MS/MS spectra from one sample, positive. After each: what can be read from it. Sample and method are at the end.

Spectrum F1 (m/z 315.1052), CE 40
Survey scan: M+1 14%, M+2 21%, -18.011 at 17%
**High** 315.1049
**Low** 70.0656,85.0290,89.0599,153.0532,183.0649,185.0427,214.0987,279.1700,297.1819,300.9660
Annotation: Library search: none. No formula scored well. Losses from the precursor: C6H10O5 to 153.0532. Low-mass fragments fit 89.0599 C4H9O2+, 85.0290 C4H5O2+, 70.0656 C4H8N+. Possible markers: 89.0599 (polyethylene glycol unit), 70.0656 (proline immonium). Observed at 293 s.

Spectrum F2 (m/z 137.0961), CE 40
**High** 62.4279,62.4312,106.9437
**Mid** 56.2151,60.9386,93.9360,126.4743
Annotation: C9H13O+; most likely C9H12O as [M+H]+. No structure assigned. Some main peaks are unassigned, so the spectrum may be mixed. The spectrum may be mixed. Observed at 292 s.

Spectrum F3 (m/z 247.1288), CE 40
**High** 72.0814 [C4H10N+],84.0449 [C4H6NO+],118.0865 [C5H12NO2+]
**Mid** 84.9602,100.0761 [C5H10NO+],130.0499 [C5H8NO3+],184.0970 [C9H14NO3+ (CH5NO2 lost)],215.0533,230.1027 [C10H16NO5+ (NH3 lost)],247.1296 [C10H19N2O5+ (precursor)]
**Low** 55.0551 [C4H7+],70.0658 [C4H8N+],86.0969 [C5H12N+],98.9759,116.0708 [C5H10NO2+],142.0500 [C6H8NO3+],155.0320,156.1016 [C8H14NO2+ (C2H5NO3 lost)],158.9276,158.9966,160.0761,176.0710 [C10H10NO2+ (H9NO3 lost)],188.1288 [C9H18NO3+ (CHNO2 lost)],205.0985,215.0238,219.0168,229.1195 [C10H17N2O4+ (H2O lost)],232.9938,233.0353,237.0275
Annotation: Tentatively gamma-glutamylvaline, CC(C)C(NC(=O)CCC(N)C(=O)O)C(=O)O (C10H18N2O5, [M+H]+). Likely class: Carboxylic acids and derivatives. The spectrum may be mixed. Observed at 294 s.
Possible structures for C10H18N2O5 [M+H]+ (probability): gamma-glutamylvaline, CC(C)C(NC(=O)CCC(N)C(=O)O)C(=O)O 0.67 | 2-amino-5-[[(1S)-1-carboxybutyl]amino]-5-oxopentanoic acid, CCCC(NC(=O)CCC(N)C(=O)O)C(=O)O 0.04 | not listed 0.29

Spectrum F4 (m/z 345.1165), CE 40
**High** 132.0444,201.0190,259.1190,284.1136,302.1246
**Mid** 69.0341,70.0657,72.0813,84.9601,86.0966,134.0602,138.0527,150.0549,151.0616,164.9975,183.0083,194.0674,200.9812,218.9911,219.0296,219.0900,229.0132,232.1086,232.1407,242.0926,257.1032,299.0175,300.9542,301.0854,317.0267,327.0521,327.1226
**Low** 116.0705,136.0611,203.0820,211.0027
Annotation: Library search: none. No formula scored well. Low-mass fragments fit 151.0616 C6H7N4O+, 116.0705 C5H10NO2+, 86.0966 C5H12N+, 72.0813 C4H10N+, 70.0657 C4H8N+, 69.0341 C4H5O+. Possible markers: 70.0657 (proline immonium). The spectrum may be mixed. Observed at 293 s.

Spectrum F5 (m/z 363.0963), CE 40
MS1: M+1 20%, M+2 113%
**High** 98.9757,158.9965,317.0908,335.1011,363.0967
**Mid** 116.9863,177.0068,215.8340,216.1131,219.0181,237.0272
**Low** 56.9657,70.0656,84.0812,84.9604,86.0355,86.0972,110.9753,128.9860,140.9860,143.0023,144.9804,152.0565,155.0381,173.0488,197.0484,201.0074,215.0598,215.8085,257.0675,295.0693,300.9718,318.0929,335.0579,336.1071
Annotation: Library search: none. No formula scored well. Losses from the precursor: CH2O2 to 317.0908. Low-mass fragments fit 84.0812 C5H10N+, 70.0656 C4H8N+. Observed at 291 s.

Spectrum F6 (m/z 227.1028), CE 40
**High** 70.0658 [C4H8N+],84.0450 [C4H6NO+],116.0708 [C5H10NO2+],167.0703 [C9H11O3+ (CH4N2O lost)],181.0496 [C9H9O4+ (CH6N2 lost)]
**Mid** 90.9769,112.0875,149.0596 [C9H9O2+ (CH6N2O2 lost)],168.9248,177.0547,181.0984 [C9H13N2O2+ (CH2O2 lost)],183.9122,209.0932 [C10H13N2O3+ (H2O lost)],216.9909
**Low** 55.9350,56.9654,67.0547 [C5H7+],69.0702 [C5H9+],84.0810 [C5H10N+],84.9602,87.0445 [C4H7O2+],93.0700 [C7H9+],95.0499 [C6H7O+],107.0492 [C7H7O+],110.0713,121.0646 [C8H9O+],123.0438 [C7H7O2+],137.0597 [C8H9O2+ (C2H6N2O2 lost)],153.0538,158.9639,186.9365,201.9224,203.9380,209.0784,217.8091,217.8474
Annotation: C10H15N2O4+; most likely C10H14N2O4 as [M+H]+. No structure assigned. Likely class: Carboxylic acids and derivatives. The spectrum may be mixed. Observed at 293 s.

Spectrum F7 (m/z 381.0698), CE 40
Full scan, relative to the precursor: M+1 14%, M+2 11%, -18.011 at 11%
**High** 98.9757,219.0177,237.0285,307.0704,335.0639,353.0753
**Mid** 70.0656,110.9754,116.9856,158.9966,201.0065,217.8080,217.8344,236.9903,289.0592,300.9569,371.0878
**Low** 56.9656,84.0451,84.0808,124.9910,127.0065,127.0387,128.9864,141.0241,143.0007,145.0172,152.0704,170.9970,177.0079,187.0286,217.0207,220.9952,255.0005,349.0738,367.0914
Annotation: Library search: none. No formula scored well. Losses from the precursor: CO to 353.0753, C2H2O3 to 307.0704, C6H10O5 to 219.0177, C6H12O6 to 201.0065. Low-mass fragments fit 84.0808 C5H10N+, 84.0451 C4H6NO+, 70.0656 C4H8N+. Possible markers: 70.0656 (proline immonium). Observed at 293 s.

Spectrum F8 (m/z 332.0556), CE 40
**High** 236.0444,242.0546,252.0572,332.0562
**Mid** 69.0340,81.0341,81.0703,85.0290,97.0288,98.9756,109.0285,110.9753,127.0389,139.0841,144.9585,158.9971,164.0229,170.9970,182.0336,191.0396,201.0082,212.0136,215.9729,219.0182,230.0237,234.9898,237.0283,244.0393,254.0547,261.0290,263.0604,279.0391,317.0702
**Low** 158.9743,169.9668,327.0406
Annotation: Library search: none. No formula scored well. Low-mass fragments fit 109.0285 C6H5O2+, 97.0288 C5H5O2+, 85.0290 C4H5O2+, 81.0703 C6H9+, 81.0341 C5H5O+, 69.0340 C4H5O+. Observed at 293 s.

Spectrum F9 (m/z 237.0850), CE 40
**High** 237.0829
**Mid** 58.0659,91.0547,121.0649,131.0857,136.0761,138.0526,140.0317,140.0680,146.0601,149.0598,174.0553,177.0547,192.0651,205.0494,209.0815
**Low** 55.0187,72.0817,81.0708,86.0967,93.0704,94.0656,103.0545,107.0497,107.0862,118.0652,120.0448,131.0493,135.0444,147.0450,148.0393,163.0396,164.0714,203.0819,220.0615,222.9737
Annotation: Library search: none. No formula scored well. Low-mass fragments fit 136.0761 C8H10NO+, 107.0497 C7H7O+, 94.0656 C6H8N+, 86.0967 C5H12N+, 81.0708 C6H9+, 58.0659 C3H8N+, 55.0187 C3H3O+. Possible markers: 136.0761 (tyrosine immonium). The spectrum may be mixed. Observed at 293 s.

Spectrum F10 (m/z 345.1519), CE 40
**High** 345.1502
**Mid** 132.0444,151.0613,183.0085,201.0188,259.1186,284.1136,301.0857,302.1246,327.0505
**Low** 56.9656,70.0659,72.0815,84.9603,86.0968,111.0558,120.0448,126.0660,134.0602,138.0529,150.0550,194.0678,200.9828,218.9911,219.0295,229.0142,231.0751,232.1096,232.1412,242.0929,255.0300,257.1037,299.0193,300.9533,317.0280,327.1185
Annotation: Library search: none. No formula scored well. Low-mass fragments fit 126.0660 C5H8N3O+, 111.0558 C5H7N2O+, 86.0968 C5H12N+, 72.0815 C4H10N+, 70.0659 C4H8N+. Possible markers: 70.0659 (proline immonium). The spectrum may be mixed. Observed at 293 s.

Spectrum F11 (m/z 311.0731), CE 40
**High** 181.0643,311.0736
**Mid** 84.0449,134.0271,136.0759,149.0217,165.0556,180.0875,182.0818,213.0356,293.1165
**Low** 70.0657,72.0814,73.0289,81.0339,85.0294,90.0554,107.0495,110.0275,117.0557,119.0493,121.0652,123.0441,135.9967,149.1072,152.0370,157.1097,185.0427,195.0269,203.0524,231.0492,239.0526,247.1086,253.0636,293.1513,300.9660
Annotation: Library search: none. No formula scored well. Low-mass fragments fit 123.0441 C7H7O2+, 121.0652 C8H9O+, 107.0495 C7H7O+, 90.0554 C3H8NO2+, 84.0449 C4H6NO+, 81.0339 C5H5O+, 73.0289 C3H5O2+, 72.0814 C4H10N+, 70.0657 C4H8N+. Possible markers: 84.0449 (glutamate or glutamine fragment), 70.0657 (proline immonium). The spectrum may be mixed. Observed at 292 s.

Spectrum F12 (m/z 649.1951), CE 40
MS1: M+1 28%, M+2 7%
**High** 649.1941 [C25H38NaO18+ (precursor)]
**Low** 62.9974,113.0206 [C3H6NaO3+],185.0427 [C6H10NaO5+],201.0372 [C6H10NaO6+],203.0527 [C6H12NaO6+],213.8213,213.8462,241.0697 [C9H14NaO6+],259.0788 [C9H16NaO7+],300.9423,300.9831,305.0852 [C10H18NaO9+],319.1005 [C11H20NaO9+],329.0834,338.7023,347.0947 [C12H20NaO10+],363.0890,365.1057 [C12H22NaO11+],407.1166 [C14H24NaO12+],421.1305,437.1260 [C15H26NaO13+],465.1553,475.1440,487.1441 [C19H28NaO13+],493.1520,509.1465
Annotation: Tentatively COc1cc(OC2OC(COC3OC(COC4OC(CO)C(O)C(O)C4O)C(O)C(O)C3O)C(O)C(O)C2O)ccc1O or a related isomer (C25H38O18, [M+Na]+). Observed at 294 s.

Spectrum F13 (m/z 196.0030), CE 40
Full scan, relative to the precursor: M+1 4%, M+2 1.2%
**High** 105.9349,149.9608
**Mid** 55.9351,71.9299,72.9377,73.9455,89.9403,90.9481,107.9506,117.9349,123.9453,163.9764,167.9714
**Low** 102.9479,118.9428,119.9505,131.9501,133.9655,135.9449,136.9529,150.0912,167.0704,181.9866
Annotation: Likely inorganic or metal-containing ion. Observed at 292 s.

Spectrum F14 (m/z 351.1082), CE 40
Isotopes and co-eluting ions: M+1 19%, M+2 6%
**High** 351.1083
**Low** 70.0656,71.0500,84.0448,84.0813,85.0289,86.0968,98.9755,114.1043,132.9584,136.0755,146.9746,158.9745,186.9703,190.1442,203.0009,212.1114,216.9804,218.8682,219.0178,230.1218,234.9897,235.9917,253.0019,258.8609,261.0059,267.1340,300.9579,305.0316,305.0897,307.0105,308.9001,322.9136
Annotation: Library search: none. No formula scored well. Low-mass fragments fit 86.0968 C5H12N+, 85.0289 C4H5O2+, 84.0813 C5H10N+, 84.0448 C4H6NO+, 71.0500 C4H7O+, 70.0656 C4H8N+. Possible markers: 84.0813 (lysine or pipecolate immonium). Observed at 293 s.

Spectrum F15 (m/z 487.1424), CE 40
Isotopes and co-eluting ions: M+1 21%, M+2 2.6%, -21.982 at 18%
**High** 487.1417 [C19H28NaO13+ (precursor)]
**Low** 85.0287 [C4H5O2+],95.0103 [C3H4NaO2+],113.0206 [C3H6NaO3+],162.0289 [C7H7NaO3+•],169.0477 [C6H10NaO4+],185.0428 [C6H10NaO5+],201.0376 [C6H10NaO6+],203.0533 [C6H12NaO6+],217.7486,245.0633 [C8H14NaO7+],259.0793 [C9H16NaO7+],325.0891 [C13H18NaO8+],331.1010 [C12H20NaO9+],347.0939
Annotation: C19H28NaO13+; most likely C19H28O13 as [M+Na]+. No structure assigned. Observed at 294 s.

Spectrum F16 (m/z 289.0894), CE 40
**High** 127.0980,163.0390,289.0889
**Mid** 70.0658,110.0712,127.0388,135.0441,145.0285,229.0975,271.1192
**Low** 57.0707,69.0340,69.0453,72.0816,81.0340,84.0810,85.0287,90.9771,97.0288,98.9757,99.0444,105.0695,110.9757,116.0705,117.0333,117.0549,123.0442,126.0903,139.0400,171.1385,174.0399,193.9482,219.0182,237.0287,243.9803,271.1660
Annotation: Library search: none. No formula scored well. Low-mass fragments fit 127.0980 C5H11N4+, 123.0442 C7H7O2+, 117.0549 C5H9O3+, 116.0705 C5H10NO2+, 110.0712 C5H8N3+, 105.0695 C8H9+, 99.0444 C5H7O2+, 97.0288 C5H5O2+, 85.0287 C4H5O2+, 84.0810 C5H10N+, 81.0340 C5H5O+, 72.0816 C4H10N+, 70.0658 C4H8N+, 69.0453 C3H5N2+, 69.0340 C4H5O+, 57.0707 C4H9+. Possible markers: 110.0712 (histidine immonium), 70.0658 (proline immonium). The spectrum may be mixed. Observed at 293 s.

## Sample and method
Sample origin: Triticum aestivum
MS platform: Thermo Q Exactive HF-X Orbitrap
Sample: extract: 80% methanol; method: positive polarity, C18; strain: Zhoumai 22; material: grain; sample source: wheat grains; chromatography: Reversed phase; Thermo Hypersil GOLD C18 (100 x 2.1mm, 1.9um)
Data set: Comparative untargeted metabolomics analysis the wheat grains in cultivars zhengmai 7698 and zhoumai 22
